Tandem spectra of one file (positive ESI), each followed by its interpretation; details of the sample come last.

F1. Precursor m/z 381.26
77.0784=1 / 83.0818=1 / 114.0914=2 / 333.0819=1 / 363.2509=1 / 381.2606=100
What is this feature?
Small ions: 114.0914 C6H12NO+. Retention 3.1 min.

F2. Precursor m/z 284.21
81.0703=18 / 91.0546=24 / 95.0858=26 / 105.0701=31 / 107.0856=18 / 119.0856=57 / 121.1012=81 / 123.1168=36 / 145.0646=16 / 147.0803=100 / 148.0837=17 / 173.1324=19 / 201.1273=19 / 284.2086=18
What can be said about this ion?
Small ions: 173.1324 C13H17+, 119.0856 C9H11+, 107.0856 C8H11+, 105.0701 C8H9+, 95.0858 C7H11+, 91.0546 C7H7+, 81.0703 C6H9+. Often a marker: 91.0546 (benzyl or tropylium); isomers are possible. Retention 3.1 min.

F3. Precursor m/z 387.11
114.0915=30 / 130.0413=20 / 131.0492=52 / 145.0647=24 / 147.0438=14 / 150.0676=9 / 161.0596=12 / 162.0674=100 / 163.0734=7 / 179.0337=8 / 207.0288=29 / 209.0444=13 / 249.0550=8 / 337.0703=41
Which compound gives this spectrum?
Small ions: 114.0915 C6H12NO+. Retention 3.0 min.

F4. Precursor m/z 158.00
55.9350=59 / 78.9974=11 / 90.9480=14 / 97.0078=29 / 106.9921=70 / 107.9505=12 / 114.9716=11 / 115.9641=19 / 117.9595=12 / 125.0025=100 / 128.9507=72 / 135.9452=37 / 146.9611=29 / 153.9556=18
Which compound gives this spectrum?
Reads as inorganic or metal-containing ion. Retention 3.0 min.

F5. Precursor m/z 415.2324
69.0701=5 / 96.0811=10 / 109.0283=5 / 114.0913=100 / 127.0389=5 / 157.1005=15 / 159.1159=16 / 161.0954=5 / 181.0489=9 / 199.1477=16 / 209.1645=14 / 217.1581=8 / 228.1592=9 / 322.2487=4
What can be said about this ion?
Small ions: 114.0913 C6H12NO+, 109.0283 C6H5O2+, 96.0811 C6H10N+. Retention 2.8 min.

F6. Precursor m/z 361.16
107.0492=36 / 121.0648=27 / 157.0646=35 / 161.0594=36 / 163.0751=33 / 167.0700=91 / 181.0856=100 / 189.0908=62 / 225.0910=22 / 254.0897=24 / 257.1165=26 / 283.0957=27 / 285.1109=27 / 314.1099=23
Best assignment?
Reads as calcium adduct ion (CaC15H31NO4S+). Retention 2.8 min.

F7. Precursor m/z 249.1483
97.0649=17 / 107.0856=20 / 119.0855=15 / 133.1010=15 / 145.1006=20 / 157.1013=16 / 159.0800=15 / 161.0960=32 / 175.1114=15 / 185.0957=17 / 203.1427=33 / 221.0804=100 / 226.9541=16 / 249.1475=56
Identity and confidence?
Small ions: 157.1013 C12H13+, 119.0855 C9H11+, 107.0856 C8H11+, 97.0649 C6H9O+. Retention 2.8 min.

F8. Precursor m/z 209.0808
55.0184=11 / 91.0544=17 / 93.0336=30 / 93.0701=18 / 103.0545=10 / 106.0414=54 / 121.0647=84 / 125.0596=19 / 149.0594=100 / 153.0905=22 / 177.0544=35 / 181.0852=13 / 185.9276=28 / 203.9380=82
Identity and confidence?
Small ions: 125.0596 C7H9O2+, 121.0647 C8H9O+, 103.0545 C8H7+, 93.0701 C7H9+, 93.0336 C6H5O+, 91.0544 C7H7+, 55.0184 C3H3O+. Often a marker: 91.0544 (benzyl or tropylium); isomers are possible. Retention 3.1 min.

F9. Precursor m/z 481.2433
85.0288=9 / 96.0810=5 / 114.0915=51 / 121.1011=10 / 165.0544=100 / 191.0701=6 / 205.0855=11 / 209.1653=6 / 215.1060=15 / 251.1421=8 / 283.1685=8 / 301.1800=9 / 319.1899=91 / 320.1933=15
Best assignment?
Small ions: 114.0915 C6H12NO+, 96.0810 C6H10N+, 85.0288 C4H5O2+. Retention 2.8 min.

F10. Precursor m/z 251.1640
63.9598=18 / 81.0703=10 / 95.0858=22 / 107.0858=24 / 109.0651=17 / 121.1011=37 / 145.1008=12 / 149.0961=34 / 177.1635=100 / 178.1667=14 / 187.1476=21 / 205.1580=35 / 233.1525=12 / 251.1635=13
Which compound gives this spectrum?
Small ions: 149.0961 C10H13O+, 109.0651 C7H9O+, 107.0858 C8H11+, 95.0858 C7H11+, 81.0703 C6H9+. Retention 2.8 min.

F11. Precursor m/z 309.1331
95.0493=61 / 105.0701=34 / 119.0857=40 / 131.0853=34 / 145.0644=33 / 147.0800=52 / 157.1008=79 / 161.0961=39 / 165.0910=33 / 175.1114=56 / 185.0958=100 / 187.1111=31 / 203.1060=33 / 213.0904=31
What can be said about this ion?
Small ions: 157.1008 C12H13+, 131.0853 C10H11+, 119.0857 C9H11+, 105.0701 C8H9+, 95.0493 C6H7O+. Retention 2.8 min.

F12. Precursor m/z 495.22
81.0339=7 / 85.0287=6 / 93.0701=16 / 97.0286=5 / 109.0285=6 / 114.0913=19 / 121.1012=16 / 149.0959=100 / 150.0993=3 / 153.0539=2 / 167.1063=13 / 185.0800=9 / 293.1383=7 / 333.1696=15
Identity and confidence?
Small ions: 149.0959 C10H13O+, 114.0913 C6H12NO+, 109.0285 C6H5O2+, 97.0286 C5H5O2+, 93.0701 C7H9+, 85.0287 C4H5O2+, 81.0339 C5H5O+. Retention 2.9 min.

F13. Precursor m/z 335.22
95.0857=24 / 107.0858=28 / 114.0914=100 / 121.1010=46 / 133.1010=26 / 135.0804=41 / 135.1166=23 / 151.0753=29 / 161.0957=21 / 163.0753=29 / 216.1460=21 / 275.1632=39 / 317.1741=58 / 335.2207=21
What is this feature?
Small ions: 135.0804 C9H11O+, 114.0914 C6H12NO+, 107.0858 C8H11+, 95.0857 C7H11+. Retention 2.9 min.

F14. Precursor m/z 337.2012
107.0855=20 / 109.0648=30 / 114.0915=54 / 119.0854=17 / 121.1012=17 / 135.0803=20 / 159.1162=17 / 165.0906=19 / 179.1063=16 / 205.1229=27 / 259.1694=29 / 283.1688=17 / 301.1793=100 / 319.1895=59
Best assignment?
Small ions: 135.0803 C9H11O+, 119.0854 C9H11+, 114.0915 C6H12NO+, 109.0648 C7H9O+, 107.0855 C8H11+. Retention 3.0 min.

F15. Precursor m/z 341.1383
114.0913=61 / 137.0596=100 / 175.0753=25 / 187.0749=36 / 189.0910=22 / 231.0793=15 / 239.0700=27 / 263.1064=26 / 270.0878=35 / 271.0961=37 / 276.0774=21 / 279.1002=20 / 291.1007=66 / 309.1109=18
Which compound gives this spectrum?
Small ions: 114.0913 C6H12NO+. Retention 3.0 min.

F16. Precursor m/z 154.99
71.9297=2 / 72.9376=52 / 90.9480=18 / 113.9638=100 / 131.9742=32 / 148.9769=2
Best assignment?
Reads as inorganic or metal-containing ion. Retention 2.9 min.

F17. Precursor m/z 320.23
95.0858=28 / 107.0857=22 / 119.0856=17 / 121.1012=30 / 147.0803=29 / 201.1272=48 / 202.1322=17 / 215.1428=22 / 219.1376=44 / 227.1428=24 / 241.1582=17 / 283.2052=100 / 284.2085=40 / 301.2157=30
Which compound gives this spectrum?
The ion is C20H31O3+. The selected precursor is its M+1 isotope peak. Retention 3.1 min.

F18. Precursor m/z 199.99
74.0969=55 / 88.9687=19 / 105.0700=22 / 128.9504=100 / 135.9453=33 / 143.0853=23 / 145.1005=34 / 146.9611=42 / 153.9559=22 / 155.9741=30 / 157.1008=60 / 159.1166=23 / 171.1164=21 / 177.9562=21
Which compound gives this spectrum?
Reads as iron adduct ion (FeC4H13O3Cl+). This scan alone may not settle the call. Retention 3.1 min.

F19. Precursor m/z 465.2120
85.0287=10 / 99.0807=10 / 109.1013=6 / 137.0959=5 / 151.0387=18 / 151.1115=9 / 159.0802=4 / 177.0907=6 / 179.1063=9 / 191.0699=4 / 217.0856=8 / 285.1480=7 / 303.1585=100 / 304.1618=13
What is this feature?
Small ions: 151.1115 C10H15O+, 109.1013 C8H13+, 99.0807 C6H11O+, 85.0287 C4H5O2+. Retention 2.9 min.

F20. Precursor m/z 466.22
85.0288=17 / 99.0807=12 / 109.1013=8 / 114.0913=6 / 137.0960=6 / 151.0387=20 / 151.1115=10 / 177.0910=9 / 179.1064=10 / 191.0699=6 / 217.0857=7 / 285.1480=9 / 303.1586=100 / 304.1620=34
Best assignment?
Small ions: 151.1115 C10H15O+, 137.0960 C9H13O+, 114.0913 C6H12NO+, 109.1013 C8H13+, 99.0807 C6H11O+, 85.0288 C4H5O2+. Retention 2.9 min.

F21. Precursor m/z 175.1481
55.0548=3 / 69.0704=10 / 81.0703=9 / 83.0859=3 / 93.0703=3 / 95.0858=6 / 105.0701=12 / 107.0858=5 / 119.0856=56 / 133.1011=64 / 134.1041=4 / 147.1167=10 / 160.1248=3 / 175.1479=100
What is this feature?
Small ions: 119.0856 C9H11+, 107.0858 C8H11+, 105.0701 C8H9+, 95.0858 C7H11+, 81.0703 C6H9+, 69.0704 C5H9+. Retention 3.0 min.

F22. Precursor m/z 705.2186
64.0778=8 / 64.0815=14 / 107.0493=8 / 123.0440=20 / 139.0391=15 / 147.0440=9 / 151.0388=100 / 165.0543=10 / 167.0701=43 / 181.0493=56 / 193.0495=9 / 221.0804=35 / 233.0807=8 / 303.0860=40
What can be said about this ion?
Small ions: 139.0391 C7H7O3+, 123.0440 C7H7O2+, 107.0493 C7H7O+. Retention 3.0 min.

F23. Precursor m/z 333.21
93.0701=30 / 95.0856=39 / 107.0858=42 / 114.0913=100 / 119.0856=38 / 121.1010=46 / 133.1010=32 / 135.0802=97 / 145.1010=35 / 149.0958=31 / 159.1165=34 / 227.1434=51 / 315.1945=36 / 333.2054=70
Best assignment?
Small ions: 119.0856 C9H11+, 114.0913 C6H12NO+, 107.0858 C8H11+, 95.0856 C7H11+, 93.0701 C7H9+. Retention 2.9 min.

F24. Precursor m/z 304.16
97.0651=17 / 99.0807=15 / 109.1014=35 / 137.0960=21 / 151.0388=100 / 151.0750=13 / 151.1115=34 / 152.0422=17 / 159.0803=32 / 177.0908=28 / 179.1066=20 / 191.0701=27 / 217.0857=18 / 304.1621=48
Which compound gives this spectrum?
Small ions: 99.0807 C6H11O+, 97.0651 C6H9O+. Retention 2.9 min.

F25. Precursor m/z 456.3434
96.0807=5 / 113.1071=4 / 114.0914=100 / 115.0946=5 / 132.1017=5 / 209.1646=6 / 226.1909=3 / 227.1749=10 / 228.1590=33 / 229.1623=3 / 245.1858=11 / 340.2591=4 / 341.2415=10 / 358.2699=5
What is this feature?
Small ions: 114.0914 C6H12NO+, 96.0807 C6H10N+. Retention 3.1 min.

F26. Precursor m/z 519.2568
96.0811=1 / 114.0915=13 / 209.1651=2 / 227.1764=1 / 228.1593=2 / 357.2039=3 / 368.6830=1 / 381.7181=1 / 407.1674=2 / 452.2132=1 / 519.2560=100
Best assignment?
Small ions: 114.0915 C6H12NO+, 96.0811 C6H10N+. Retention 3.1 min.

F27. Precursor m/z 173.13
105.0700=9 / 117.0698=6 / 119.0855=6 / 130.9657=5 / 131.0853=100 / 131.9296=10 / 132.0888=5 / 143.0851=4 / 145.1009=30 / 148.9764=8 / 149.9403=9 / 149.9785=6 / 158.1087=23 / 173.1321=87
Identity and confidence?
Unknown. Retention 3.0 min.

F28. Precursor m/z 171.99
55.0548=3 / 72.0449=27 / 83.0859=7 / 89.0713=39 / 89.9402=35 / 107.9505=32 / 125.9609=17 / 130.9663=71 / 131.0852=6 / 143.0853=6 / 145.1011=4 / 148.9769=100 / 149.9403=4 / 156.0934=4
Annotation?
Reads as inorganic or metal-containing ion. Retention 2.8 min.

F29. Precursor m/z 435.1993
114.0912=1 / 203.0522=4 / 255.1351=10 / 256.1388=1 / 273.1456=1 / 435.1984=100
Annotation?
Small ions: 114.0912 C6H12NO+. Retention 3.0 min.

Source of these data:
Organism or sample type: Euphorbiaceae
MS platform: Q-Exactive Plus
Preparation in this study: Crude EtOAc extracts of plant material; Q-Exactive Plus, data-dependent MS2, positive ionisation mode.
Extract: ethyl acetate
Method: Q-Exactive Plus, ddMS2, positive mode
Material: plant crude extract
Setting: New Caledonia
Study: New Caledonian Euphorbiaceae part1
